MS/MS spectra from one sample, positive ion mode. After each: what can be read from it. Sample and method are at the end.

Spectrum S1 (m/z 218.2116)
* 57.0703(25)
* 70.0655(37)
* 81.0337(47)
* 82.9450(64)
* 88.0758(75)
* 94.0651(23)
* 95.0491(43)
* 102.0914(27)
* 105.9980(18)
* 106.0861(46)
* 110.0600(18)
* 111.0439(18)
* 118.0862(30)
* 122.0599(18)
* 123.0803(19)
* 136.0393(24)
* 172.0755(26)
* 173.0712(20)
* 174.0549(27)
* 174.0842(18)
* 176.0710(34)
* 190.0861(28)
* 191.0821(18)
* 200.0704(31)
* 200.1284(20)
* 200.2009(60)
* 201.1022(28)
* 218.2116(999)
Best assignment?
Losses from the precursor: H2O to 200.2009. Peaks explained: 200.2009 C12H26NO+, 106.0861 C4H12NO2+, 88.0758 C4H10NO+, 70.0655 C4H8N+. Composition C12H28NO2+; not identified further. RT 182 s.

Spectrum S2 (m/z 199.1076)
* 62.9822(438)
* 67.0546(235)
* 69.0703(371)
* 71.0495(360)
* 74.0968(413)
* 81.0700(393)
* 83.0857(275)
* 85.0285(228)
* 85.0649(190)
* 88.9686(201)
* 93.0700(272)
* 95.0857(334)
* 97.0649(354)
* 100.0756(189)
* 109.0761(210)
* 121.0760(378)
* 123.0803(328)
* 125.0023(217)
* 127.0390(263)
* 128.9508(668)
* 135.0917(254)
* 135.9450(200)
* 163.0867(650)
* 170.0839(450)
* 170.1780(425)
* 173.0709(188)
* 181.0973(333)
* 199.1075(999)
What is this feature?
Losses from the precursor: H2O to 181.0973, 2 H2O to 163.0867, CH2O2 + H2O to 135.0917. C9H15N2O3+; most likely C9H14N2O3 as [M+H]+. No structure assigned. A better scan would help confirm this. RT 184 s.

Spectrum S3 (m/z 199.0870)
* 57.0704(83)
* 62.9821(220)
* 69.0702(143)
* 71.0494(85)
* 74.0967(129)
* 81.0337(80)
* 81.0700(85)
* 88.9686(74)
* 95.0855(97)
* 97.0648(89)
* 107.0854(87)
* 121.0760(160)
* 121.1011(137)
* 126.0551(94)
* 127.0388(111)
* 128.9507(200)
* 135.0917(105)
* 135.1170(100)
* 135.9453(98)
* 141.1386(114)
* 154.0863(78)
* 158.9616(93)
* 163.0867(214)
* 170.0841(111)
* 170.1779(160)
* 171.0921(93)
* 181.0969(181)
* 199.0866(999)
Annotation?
Losses from the precursor: CO to 171.0921. Tentative composition C12H11N2O+. A better scan would help confirm this. RT 187 s.

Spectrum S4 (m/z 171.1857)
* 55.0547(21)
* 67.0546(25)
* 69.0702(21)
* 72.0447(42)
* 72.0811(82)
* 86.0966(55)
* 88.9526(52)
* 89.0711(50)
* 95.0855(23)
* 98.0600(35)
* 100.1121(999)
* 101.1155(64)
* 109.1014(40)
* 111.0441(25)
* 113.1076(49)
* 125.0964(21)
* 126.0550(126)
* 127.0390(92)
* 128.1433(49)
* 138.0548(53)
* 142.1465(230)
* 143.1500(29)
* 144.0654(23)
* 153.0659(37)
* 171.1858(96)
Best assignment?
Assigned ions: 128.1433 C8H18N+, 113.1076 C6H13N2+, 100.1121 C6H14N+, 86.0966 C5H12N+, 72.0811 C4H10N+. C10H23N2+; most likely C10H22N2 as [M+H]+. No structure assigned. RT 188 s.

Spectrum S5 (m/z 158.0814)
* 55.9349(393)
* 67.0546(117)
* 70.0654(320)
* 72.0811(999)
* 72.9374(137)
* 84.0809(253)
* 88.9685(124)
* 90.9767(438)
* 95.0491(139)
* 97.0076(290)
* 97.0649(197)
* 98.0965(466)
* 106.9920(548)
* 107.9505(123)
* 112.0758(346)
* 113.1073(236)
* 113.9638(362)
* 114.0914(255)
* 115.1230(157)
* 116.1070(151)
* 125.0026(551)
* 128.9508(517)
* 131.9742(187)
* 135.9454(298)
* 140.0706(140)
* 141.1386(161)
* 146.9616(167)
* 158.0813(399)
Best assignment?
Losses from the precursor: CO2 to 114.0914, CH2O2 to 112.0758, C2H2O3 to 84.0809, C3H2O3 to 72.0811. Peaks explained: 112.0758 C6H10NO+, 72.0811 C4H10N+. C7H12NO3+; most likely C7H11NO3 as [M+H]+. No structure assigned. Some main peaks are unassigned, so the spectrum may be mixed. RT 188 s.

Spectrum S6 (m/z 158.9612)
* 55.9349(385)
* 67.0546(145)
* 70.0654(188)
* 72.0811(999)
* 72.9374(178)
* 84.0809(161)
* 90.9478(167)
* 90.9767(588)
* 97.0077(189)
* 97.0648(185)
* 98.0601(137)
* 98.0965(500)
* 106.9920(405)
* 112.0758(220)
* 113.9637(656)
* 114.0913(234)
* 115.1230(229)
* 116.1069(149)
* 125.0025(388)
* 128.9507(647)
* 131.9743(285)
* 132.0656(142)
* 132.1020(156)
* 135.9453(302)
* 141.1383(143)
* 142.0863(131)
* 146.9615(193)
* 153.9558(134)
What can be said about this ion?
Reads as inorganic or metal-containing ion. RT 190 s.

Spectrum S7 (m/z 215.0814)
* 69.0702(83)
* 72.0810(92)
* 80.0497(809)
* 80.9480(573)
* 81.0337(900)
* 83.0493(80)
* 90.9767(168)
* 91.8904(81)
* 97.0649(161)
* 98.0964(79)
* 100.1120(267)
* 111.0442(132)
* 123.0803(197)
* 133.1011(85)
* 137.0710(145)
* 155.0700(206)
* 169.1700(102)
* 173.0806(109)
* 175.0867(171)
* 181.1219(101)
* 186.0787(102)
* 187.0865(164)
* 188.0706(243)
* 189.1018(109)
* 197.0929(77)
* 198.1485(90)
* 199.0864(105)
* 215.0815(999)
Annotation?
Losses from the precursor: HCN to 188.0706, CO to 187.0865. Composition C12H11N2O2+; not identified further. A better scan would help confirm this. RT 192 s.

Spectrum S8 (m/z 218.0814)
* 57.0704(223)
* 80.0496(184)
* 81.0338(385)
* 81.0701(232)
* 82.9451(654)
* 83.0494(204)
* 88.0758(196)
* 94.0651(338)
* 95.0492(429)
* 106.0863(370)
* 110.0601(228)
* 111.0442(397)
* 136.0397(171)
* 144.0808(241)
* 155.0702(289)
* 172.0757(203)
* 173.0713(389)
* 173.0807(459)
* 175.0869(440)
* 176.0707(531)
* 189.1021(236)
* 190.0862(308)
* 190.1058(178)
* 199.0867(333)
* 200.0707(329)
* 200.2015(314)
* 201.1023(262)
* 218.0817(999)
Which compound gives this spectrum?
Losses from the precursor: H2O to 200.0707, CO to 190.0862, C2H2O to 176.0707, C2H2O3 to 144.0808. Composition C12H12NO3+; not identified further. A better scan would help confirm this. RT 193 s.

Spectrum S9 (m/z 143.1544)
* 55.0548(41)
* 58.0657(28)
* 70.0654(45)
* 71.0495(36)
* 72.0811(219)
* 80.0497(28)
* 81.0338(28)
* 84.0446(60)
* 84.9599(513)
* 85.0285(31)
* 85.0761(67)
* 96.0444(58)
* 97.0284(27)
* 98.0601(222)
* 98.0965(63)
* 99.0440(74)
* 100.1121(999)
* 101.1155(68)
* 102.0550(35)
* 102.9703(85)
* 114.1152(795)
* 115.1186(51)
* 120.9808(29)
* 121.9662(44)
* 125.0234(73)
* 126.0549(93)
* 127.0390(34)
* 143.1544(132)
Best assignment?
Main product ions: 100.1121 C6H14N+, 98.0965 C6H12N+, 85.0761 C4H9N2+, 72.0811 C4H10N+. C8H19N2+; most likely C8H18N2 as [M+H]+. No structure assigned. RT 194 s.

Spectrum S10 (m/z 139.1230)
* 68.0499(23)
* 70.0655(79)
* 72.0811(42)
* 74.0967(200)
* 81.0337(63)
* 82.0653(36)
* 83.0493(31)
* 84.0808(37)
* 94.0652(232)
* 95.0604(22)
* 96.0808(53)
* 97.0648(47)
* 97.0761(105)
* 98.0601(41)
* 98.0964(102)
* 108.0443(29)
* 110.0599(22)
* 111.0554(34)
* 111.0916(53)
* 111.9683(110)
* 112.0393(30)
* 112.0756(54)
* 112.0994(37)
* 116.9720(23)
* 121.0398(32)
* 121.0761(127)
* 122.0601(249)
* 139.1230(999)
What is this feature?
Losses from the precursor: C2H4 to 111.0916, C3H6 to 97.0761, C2H7N to 94.0652. Peaks explained: 97.0761 C5H9N2+, 94.0652 C6H8N+, 74.0967 C4H12N+. Tentative composition C8H15N2+. RT 195 s.

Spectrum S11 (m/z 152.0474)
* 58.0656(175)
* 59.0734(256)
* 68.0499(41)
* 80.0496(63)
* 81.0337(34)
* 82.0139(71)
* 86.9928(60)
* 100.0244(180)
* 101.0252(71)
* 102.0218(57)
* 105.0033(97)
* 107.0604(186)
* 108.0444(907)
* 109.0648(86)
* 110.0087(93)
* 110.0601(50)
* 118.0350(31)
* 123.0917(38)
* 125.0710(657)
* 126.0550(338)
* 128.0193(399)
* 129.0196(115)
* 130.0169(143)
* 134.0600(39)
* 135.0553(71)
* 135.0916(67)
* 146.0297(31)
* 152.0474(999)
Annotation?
Fragments with one fitting formula: 108.0444 C6H6NO+, 80.0496 C5H6N+, 58.0656 C3H8N+. RT 195 s.

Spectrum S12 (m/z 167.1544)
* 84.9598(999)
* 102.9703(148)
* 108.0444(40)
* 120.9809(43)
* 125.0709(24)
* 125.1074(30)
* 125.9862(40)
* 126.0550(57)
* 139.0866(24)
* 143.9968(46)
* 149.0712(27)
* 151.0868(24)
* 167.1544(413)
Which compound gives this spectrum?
Tentative composition C10H19N2+. The call may need more than this one scan. Some main peaks are unassigned, so the spectrum may be mixed. RT 199 s.

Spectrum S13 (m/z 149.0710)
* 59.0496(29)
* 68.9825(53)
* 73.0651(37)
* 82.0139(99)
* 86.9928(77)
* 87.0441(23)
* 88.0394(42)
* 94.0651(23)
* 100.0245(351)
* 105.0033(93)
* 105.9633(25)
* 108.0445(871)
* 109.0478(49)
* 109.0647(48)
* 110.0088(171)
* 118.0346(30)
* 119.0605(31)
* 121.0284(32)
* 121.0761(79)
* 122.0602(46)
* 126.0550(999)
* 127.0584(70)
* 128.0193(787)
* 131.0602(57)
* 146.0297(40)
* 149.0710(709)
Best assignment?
Peaks explained: 131.0602 C8H7N2+, 121.0761 C7H9N2+, 108.0445 C6H6NO+. Composition C8H9N2O+; not identified further. Some main peaks are unassigned, so the spectrum may be mixed. RT 199 s.

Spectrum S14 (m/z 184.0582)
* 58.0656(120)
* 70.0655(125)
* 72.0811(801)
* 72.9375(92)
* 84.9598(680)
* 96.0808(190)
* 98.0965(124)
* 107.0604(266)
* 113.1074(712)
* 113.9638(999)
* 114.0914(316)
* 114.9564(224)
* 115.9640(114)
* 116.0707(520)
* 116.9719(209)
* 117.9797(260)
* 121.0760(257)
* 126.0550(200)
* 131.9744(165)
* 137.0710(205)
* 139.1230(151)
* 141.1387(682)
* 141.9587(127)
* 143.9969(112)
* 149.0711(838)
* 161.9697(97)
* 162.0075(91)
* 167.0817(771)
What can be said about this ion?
Fragments: 126.0550 C6H8NO2+, 116.0707 C5H10NO2+, 72.0811 C4H10N+, 70.0655 C4H8N+. Tentative composition C6H11NNaO4+. Some main peaks are unassigned, so the spectrum may be mixed. RT 201 s.

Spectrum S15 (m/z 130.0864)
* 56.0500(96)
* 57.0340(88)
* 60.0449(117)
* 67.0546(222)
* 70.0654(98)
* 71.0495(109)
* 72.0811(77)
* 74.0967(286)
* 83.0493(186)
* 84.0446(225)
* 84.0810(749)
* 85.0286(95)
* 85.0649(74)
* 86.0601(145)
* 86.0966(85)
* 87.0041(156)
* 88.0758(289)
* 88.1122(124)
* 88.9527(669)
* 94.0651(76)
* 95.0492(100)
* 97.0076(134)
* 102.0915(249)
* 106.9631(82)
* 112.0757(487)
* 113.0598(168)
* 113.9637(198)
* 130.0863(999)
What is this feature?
Losses from the precursor: H2O to 112.0757, CO to 102.0915, C2H2O to 88.0758, CH2O2 to 84.0810. Fragment formulas: 112.0757 C6H10NO+, 88.0758 C4H10NO+, 84.0810 C5H10N+, 74.0967 C4H12N+. C6H12NO2+; most likely C6H11NO2 as [M+H]+. No structure assigned. RT 201 s.

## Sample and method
MS platform: Q Exactive
Study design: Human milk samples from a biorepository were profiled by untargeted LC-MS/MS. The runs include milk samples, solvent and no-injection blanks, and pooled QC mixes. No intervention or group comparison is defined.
Run type: blank
Method: no injection blank
Tags: Human milk, Breastmilk
